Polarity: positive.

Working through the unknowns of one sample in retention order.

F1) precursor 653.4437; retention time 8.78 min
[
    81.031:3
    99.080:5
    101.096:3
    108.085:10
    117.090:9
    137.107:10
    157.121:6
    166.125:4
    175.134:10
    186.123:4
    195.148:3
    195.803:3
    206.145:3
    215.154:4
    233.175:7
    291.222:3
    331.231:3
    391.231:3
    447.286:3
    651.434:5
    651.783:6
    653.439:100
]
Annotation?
By mass alone: 137.107 C8H13N2+, 101.096 C6H13O+, 99.080 C6H11O+. No confident formula. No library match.

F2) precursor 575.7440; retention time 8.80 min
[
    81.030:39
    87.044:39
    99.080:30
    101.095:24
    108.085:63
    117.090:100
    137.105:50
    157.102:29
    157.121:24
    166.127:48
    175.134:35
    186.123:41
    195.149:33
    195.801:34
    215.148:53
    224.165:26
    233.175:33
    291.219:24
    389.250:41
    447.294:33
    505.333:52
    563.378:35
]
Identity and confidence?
By mass alone: 87.044 C4H7O2+. No confident formula. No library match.

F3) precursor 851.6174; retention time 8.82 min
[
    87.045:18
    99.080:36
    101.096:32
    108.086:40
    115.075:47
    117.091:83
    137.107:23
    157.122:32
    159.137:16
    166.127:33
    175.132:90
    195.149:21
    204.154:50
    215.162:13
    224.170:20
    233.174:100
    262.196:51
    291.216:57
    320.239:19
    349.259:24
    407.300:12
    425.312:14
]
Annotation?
By mass alone: 157.122 C9H17O2+, 137.107 C8H13N2+, 117.091 C6H13O2+, 101.096 C6H13O+, 99.080 C6H11O+, 87.045 C4H7O2+. No confident formula. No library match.

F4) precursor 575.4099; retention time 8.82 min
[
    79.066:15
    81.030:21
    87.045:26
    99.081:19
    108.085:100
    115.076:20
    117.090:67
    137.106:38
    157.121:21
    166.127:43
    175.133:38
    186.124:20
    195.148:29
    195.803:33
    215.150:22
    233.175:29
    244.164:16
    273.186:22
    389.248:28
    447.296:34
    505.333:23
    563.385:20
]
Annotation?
By mass alone: 137.106 C8H13N2+, 115.076 C6H11O2+, 99.081 C6H11O+. No confident formula. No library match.

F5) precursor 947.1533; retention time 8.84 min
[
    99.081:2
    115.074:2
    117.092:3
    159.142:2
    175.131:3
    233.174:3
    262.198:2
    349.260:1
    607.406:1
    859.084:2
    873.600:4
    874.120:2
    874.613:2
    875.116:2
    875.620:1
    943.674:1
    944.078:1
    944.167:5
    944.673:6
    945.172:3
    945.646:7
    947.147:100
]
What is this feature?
By mass alone: 99.081 C6H11O+. No confident formula. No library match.

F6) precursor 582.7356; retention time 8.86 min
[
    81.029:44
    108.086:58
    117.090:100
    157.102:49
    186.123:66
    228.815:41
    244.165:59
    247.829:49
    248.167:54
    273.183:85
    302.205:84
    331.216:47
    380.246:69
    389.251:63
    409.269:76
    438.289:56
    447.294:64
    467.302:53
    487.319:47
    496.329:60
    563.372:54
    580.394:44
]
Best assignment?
By mass alone: 157.102 C12H13+. No confident formula. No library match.

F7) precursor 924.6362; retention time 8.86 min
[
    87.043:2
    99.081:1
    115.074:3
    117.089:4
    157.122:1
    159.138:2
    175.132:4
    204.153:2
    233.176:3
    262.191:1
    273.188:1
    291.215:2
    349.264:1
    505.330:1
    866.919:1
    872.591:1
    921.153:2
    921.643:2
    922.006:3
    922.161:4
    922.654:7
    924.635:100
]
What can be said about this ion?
By mass alone: 159.138 C9H19O2+, 157.122 C9H17O2+, 99.081 C6H11O+. No confident formula. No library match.

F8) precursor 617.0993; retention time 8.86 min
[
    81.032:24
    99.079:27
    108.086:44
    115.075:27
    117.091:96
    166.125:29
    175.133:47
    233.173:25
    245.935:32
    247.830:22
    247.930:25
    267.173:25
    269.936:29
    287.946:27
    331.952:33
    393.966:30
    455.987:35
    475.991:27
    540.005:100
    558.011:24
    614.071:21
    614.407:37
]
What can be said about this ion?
By mass alone: 117.091 C6H13O2+. No confident formula. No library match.

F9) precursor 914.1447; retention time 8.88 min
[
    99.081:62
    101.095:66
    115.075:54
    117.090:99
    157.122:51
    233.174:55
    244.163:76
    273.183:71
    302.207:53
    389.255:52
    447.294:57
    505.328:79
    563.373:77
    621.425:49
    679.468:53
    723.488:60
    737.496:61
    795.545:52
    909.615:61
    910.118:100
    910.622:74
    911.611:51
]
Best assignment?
By mass alone: 157.122 C9H17O2+, 99.081 C6H11O+. No confident formula. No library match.

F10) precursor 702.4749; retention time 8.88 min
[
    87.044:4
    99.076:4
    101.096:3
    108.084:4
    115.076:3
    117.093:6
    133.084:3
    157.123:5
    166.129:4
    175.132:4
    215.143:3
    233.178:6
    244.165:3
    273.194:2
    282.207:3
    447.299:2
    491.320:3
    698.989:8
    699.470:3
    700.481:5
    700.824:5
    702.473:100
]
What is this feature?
By mass alone: 157.123 C9H17O2+, 115.076 C6H11O2+, 87.044 C4H7O2+. No confident formula. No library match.

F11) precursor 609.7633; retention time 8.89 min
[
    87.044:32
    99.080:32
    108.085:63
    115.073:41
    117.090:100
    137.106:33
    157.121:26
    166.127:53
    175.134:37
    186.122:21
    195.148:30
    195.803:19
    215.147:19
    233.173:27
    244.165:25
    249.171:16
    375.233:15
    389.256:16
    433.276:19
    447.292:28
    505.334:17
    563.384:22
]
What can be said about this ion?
By mass alone: 99.080 C6H11O+, 87.044 C4H7O2+. No confident formula. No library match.

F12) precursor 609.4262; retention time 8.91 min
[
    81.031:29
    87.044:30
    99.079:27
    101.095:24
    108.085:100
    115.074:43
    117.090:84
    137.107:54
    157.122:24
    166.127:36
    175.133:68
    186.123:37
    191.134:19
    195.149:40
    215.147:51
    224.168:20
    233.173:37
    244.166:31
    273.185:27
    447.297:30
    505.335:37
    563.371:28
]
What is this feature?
By mass alone: 137.107 C8H13N2+, 87.044 C4H7O2+. No confident formula. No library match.

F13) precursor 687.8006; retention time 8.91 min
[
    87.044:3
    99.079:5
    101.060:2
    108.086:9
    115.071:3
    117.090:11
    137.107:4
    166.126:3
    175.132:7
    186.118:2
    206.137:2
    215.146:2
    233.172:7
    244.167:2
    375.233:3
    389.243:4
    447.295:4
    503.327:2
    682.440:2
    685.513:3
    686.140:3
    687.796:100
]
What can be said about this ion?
By mass alone: 137.107 C8H13N2+, 101.060 C5H9O2+, 87.044 C4H7O2+. No confident formula. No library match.

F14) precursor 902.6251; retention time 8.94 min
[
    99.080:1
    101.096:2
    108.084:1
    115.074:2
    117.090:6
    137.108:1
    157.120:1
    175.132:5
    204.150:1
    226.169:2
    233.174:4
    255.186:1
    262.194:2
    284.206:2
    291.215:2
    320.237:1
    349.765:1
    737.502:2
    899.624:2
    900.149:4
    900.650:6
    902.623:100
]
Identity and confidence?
By mass alone: 137.108 C8H13N2+, 101.096 C6H13O+. No confident formula. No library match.

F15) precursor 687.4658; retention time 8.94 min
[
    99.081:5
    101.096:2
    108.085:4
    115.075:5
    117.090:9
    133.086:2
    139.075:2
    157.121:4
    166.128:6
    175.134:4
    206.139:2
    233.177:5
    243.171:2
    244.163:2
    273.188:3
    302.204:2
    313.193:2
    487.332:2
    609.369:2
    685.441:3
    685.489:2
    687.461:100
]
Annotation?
By mass alone: 133.086 C6H13O3+, 115.075 C6H11O2+, 99.081 C6H11O+. Often a marker: 133.086 (polyethylene glycol unit); isomers are possible. No confident formula. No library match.

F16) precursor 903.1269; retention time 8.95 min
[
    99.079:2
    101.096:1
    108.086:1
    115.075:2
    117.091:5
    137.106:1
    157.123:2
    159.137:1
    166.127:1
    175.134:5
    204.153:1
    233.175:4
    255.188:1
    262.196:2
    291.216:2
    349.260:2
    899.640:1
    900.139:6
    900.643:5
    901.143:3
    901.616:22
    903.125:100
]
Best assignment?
By mass alone: 157.123 C9H17O2+, 115.075 C6H11O2+. No confident formula. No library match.

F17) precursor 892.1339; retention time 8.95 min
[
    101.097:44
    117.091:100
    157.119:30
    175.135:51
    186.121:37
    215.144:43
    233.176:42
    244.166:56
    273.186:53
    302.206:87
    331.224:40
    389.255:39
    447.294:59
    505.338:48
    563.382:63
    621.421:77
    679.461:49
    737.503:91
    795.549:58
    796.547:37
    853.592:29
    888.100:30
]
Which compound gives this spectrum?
By mass alone: 117.091 C6H13O2+, 101.097 C6H13O+. No confident formula. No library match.

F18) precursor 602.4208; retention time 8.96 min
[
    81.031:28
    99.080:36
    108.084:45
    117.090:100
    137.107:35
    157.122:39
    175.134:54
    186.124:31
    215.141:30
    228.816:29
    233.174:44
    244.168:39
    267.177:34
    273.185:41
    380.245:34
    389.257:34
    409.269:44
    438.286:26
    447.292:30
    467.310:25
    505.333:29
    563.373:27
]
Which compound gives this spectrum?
By mass alone: 137.107 C8H13N2+, 99.080 C6H11O+. No confident formula. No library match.

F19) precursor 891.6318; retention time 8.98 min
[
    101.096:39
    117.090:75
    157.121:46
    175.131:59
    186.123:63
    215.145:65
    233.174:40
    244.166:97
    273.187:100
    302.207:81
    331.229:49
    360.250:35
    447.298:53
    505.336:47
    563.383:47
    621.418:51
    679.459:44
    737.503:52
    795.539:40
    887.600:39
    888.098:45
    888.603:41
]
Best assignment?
By mass alone: 101.096 C6H13O+. No confident formula. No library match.

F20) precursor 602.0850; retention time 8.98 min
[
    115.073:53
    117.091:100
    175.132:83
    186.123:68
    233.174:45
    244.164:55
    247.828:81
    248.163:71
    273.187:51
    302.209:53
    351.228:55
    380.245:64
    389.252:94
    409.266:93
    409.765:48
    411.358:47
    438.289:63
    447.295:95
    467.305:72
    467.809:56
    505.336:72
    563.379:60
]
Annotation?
By mass alone: 117.091 C6H13O2+. No confident formula. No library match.

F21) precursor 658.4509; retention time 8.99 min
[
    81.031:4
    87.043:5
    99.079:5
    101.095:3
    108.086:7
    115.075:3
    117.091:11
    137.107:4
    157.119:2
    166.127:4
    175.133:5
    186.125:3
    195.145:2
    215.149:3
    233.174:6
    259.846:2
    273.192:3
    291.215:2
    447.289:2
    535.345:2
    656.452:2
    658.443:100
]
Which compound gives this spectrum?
By mass alone: 137.107 C8H13N2+, 117.091 C6H13O2+, 87.043 C4H7O2+. No confident formula. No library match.

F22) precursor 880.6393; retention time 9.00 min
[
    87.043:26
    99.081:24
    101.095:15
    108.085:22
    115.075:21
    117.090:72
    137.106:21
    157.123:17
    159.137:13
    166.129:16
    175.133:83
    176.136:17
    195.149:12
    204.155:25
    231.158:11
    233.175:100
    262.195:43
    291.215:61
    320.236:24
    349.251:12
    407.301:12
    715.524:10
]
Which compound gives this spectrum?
By mass alone: 157.123 C9H17O2+. No confident formula. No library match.
